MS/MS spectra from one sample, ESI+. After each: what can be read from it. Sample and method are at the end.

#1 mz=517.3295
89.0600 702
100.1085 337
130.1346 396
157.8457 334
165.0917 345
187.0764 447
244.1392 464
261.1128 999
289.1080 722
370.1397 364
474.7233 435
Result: Ion formula probably C29H50KO5+. This ion alone may not settle the call. Retention time: 5.6 min.

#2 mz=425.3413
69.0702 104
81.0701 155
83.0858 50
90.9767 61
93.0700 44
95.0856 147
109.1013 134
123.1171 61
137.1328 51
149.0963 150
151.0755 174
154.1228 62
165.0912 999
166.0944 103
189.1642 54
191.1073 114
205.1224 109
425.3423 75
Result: Tentatively alpha-Tocotrienol, CC(C)=CCCC(C)=CCCC(C)=CCCC1(C)CCc2c(C)c(O)c(C)c(C)c2O1 (C29H44O2, [M+H]+). Likely class: Prenol lipids. Confidence 0.65. Retention time: 5.6 min.
Structure candidates for C29H44O2 [M+H]+, most likely first: alpha-Tocotrienol, CC(C)=CCCC(C)=CCCC(C)=CCCC1(C)CCc2c(C)c(O)c(C)c(C)c2O1, p=0.65 | C=CC(=C(C)CCC=C(C)CCCC(C)C)C1(C)CCc2c(C)c(O)c(C)c(C)c2O1, p=0.03 | something else, p=0.32
Peak formulas, by exact mass: m/z 69.0702 C5H9+ | m/z 81.0701 C6H9+ | m/z 83.0858 C6H11+ | m/z 93.0700 C7H9+ | m/z 95.0856 C7H11+ | m/z 109.1013 C8H13+ | m/z 123.1171 C9H15+ | m/z 137.1328 C10H17+ | m/z 149.0963 C10H13O+ | m/z 151.0755 C9H11O2+ | m/z 165.0912 C10H13O2+ | m/z 189.1642 C14H21+ | m/z 191.1073 C12H15O2+ | m/z 205.1224 C13H17O2+ | m/z 425.3423 C29H45O2+ precursor

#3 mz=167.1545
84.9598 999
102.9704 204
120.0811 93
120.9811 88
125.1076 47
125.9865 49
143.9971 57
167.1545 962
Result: Ion formula probably C10H19N2+. This spectrum alone may not be enough to confirm it. Some main peaks are unassigned, so the spectrum may be mixed. Retention time: 5.7 min.

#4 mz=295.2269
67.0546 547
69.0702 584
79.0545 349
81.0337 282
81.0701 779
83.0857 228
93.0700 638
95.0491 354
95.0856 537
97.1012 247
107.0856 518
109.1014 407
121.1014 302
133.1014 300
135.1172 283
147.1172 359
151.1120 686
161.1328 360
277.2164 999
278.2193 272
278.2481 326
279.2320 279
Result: Ion C18H31O3+, likely [M+H]+ of C18H30O3; structure open. Likely class: Fatty Acyls. Confidence 0.97. Retention time: 5.7 min.
Peak formulas, by exact mass: m/z 67.0546 C5H7+ | m/z 69.0702 C5H9+ | m/z 79.0545 C6H7+ | m/z 81.0337 C5H5O+ | m/z 81.0701 C6H9+ | m/z 83.0857 C6H11+ | m/z 93.0700 C7H9+ | m/z 95.0491 C6H7O+ | m/z 95.0856 C7H11+ | m/z 97.1012 C7H13+ | m/z 107.0856 C8H11+ | m/z 109.1014 C8H13+ | m/z 121.1014 C9H13+ | m/z 133.1014 C10H13+ | m/z 135.1172 C10H15+ | m/z 147.1172 C11H15+ | m/z 151.1120 C10H15O+ | m/z 161.1328 C12H17+ | m/z 277.2164 C18H29O2+ (H2O lost)

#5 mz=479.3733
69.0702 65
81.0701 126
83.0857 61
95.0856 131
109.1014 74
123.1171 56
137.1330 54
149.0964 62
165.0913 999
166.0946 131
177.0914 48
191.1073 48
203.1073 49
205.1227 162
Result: [M+H]+ of C29H50O5; a weak lead is Cc1c(C)c2c(c(C)c1O)CCC(C)(CCCC(C)CCCC(C)(O)CCC(O)C(C)(C)O)O2 or something close to it. Likely class: Prenol lipids. Confidence 0.51. Retention time: 5.7 min.
Structure candidates for C29H50O5 [M+H]+, most likely first: Cc1c(C)c2c(c(C)c1O)CCC(C)(CCCC(C)CCCC(C)(O)CCC(O)C(C)(C)O)O2, p=0.12 | CCC(O)C(O)CCC(C)(O)CCCC(C)CCCC1(C)CCc2c(C)c(O)c(C)c(C)c2O1, p=0.06 | Cc1c(C)c2c(c(C)c1O)CCC(C)(CCCC(CO)CCCC(CO)CCCC(C)CO)O2, p=0.04 | something else, p=0.78
Peak formulas, by exact mass: m/z 69.0702 C5H9+ | m/z 81.0701 C6H9+ | m/z 83.0857 C6H11+ | m/z 95.0856 C7H11+ | m/z 109.1014 C8H13+ | m/z 123.1171 C9H15+ | m/z 137.1330 C10H17+ | m/z 149.0964 C10H13O+ | m/z 165.0913 C10H13O2+ | m/z 177.0914 C11H13O2+ | m/z 191.1073 C12H15O2+ | m/z 203.1073 C13H15O2+ | m/z 205.1227 C13H17O2+

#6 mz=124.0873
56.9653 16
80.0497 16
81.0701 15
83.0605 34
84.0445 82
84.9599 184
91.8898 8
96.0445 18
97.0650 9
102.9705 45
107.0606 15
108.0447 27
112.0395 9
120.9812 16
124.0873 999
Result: Ion formula probably C6H10N3+. This spectrum alone may not be enough to confirm it. Retention time: 5.7 min.

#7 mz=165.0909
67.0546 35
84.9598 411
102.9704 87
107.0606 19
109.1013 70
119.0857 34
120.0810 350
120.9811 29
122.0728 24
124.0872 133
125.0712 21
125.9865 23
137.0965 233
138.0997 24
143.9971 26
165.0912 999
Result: Precursor loses CO to 137.0965. Low-mass fragments fit 137.0965 C9H13O+, 125.0712 C6H9N2O+, 124.0872 C6H10N3+, 120.0810 C8H10N+, 119.0857 C9H11+, 109.1013 C8H13+, 67.0546 C5H7+. Commonly read as 120.0810 (phenylalanine immonium), though other structures fit. No confident formula. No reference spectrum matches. Retention time: 5.8 min.

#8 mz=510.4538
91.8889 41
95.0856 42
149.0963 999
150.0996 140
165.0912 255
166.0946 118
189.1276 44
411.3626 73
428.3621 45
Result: Low-mass fragments fit 149.0963 C10H13O+. Ranked ion formulas (unconfirmed): C31H60NO4+ 0.35. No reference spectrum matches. Retention time: 5.8 min.

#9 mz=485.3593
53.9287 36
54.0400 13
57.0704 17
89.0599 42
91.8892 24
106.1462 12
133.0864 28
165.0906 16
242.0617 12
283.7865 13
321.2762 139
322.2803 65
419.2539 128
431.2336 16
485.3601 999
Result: Ion formula probably C29H50NaO4+. This ion alone may not settle the call. Retention time: 5.9 min.

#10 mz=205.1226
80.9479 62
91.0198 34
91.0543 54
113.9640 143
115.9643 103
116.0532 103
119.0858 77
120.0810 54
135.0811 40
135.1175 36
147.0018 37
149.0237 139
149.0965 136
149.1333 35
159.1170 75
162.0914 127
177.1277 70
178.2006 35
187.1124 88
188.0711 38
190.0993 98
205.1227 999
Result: Precursor loses H2O to 187.1124, CO to 177.1277, CH2O2 to 159.1170. Low-mass fragments fit 159.1170 C12H15+, 149.1333 C11H17+, 149.0965 C10H13O+, 135.1175 C10H15+, 135.0811 C9H11O+, 119.0858 C9H11+, 91.0543 C7H7+. Commonly read as 91.0543 (benzyl or tropylium), though other structures fit. No confident formula. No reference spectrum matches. Retention time: 5.9 min.

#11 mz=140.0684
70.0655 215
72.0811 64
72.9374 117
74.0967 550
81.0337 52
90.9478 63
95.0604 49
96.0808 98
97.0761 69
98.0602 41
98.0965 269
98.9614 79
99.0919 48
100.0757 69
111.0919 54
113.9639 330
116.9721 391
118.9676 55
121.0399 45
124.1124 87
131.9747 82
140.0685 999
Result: Low-mass fragments fit 100.0757 C5H10NO+, 98.0602 C5H8NO+, 95.0604 C5H7N2+, 72.0811 C4H10N+, 70.0655 C4H8N+. Commonly read as 70.0655 (proline immonium), though other structures fit. No confident formula. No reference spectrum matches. Retention time: 5.9 min.

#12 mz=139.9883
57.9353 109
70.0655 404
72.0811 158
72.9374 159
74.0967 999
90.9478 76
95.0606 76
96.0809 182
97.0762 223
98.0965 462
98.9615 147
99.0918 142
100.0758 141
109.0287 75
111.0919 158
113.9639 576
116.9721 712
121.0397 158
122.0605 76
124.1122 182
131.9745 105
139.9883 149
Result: No confident formula. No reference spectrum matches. Retention time: 5.9 min.

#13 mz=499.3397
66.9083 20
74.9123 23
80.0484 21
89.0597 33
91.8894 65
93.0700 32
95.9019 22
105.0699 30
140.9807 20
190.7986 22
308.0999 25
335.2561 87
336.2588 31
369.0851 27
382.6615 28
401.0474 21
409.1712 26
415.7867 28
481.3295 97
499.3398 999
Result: Ion formula probably C29H48NaO5+. This scan alone may not settle the call. Retention time: 5.9 min.

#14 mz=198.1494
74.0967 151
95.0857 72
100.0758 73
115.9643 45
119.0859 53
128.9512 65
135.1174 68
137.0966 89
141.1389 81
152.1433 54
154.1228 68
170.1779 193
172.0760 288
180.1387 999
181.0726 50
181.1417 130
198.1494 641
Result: Ion formula probably C11H20NO2+. Confidence 0.59. Retention time: 5.9 min.
Peak formulas, by exact mass: m/z 74.0967 C4H12N+ | m/z 95.0857 C7H11+ | m/z 100.0758 C5H10NO+ (C6H10O lost) | m/z 119.0859 C9H11+ (C2H9NO2 lost) | m/z 135.1174 C10H15+ (CH5NO2 lost) | m/z 137.0966 C9H13O+ (C2H7NO lost) | m/z 152.1433 C10H18N+ (CH2O2 lost) | m/z 154.1228 C9H16NO+ (C2H4O lost) | m/z 180.1387 C11H18NO+ (H2O lost) | m/z 198.1494 C11H20NO2+ precursor

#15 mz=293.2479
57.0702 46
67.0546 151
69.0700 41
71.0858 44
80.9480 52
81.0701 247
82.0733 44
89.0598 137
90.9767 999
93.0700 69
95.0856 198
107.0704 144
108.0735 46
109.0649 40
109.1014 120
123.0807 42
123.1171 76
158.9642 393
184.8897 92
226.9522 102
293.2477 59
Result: Ion formula C19H33O2+; adduct and structure open. Some main peaks are unassigned, so the spectrum may be mixed. Retention time: 6.0 min.

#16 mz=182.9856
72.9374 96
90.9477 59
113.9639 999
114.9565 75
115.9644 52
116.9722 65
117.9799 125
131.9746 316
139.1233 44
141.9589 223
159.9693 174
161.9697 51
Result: Reads as inorganic or metal-containing ion. Confidence 0.80. Retention time: 6.0 min.

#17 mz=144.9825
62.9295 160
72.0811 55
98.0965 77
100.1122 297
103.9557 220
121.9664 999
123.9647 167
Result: Reads as inorganic or metal-containing ion. Confidence 0.80. Retention time: 6.0 min.

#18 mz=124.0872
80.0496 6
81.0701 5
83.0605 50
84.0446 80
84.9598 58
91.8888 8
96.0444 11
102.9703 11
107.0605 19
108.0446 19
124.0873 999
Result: Ion formula probably C6H10N3+. Retention time: 6.1 min.

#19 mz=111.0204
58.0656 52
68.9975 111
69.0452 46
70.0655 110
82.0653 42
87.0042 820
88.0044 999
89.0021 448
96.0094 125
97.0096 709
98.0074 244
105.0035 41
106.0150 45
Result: No confident formula. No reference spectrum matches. Retention time: 6.2 min.

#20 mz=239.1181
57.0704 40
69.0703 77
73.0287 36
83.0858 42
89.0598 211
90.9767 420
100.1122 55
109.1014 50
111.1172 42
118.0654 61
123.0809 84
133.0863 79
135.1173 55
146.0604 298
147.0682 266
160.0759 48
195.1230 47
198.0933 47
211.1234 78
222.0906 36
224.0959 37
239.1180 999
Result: Ion formula probably C15H15N2O+. This spectrum alone may not be enough to confirm it. Retention time: 6.2 min.

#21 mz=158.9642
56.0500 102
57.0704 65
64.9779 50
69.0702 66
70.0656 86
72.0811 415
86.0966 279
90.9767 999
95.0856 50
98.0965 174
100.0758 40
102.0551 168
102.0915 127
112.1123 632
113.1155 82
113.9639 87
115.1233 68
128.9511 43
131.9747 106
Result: No confident formula. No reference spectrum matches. Retention time: 6.2 min.

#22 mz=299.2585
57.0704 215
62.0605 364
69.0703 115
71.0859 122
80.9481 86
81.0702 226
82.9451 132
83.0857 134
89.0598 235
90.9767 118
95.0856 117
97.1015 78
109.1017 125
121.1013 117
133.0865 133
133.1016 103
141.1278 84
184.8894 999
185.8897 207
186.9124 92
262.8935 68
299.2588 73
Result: Ion formula C18H35O3+; adduct and structure open. This scan alone may not settle the call. Some main peaks are unassigned, so the spectrum may be mixed. Retention time: 6.2 min.

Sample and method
Species: Homo sapiens
Mass spectrometer: Q Exactive
Preparation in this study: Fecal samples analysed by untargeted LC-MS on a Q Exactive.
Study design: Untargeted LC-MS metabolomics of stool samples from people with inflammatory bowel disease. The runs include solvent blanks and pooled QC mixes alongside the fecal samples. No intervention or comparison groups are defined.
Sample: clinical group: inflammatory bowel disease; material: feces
Dataset: IBD Stool Samples Metabolomics
